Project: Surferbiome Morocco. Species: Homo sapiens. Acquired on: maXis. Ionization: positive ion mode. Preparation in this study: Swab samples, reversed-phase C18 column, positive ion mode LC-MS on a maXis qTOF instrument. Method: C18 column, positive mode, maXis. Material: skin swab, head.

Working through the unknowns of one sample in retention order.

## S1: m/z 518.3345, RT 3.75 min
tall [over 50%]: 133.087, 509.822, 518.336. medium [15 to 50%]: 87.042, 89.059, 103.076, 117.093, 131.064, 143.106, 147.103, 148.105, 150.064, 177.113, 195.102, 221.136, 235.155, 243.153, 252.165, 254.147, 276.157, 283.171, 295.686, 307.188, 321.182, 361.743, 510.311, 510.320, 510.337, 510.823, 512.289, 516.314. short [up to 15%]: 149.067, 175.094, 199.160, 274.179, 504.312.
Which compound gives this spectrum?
Ion formula probably C26H48NO9+. The call may need more than this one scan.

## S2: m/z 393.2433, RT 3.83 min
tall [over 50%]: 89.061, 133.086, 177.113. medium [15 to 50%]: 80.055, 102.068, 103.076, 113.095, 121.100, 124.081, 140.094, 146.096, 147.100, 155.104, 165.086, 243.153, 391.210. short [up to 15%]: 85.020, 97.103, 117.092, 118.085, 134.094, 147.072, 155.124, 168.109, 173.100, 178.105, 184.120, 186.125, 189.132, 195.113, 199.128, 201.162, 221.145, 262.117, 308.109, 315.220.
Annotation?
Small ions: 97.103 C7H13+, 89.061 C4H9O2+.

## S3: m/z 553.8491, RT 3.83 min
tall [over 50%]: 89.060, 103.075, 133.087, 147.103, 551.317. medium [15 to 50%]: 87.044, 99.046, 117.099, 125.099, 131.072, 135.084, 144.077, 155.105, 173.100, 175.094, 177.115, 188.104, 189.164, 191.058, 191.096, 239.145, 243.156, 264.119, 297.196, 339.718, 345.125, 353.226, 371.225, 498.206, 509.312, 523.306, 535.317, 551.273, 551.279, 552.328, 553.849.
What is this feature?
Small ions: 144.077 C5H10N3O2+, 89.060 C4H9O2+, 87.044 C4H7O2+.
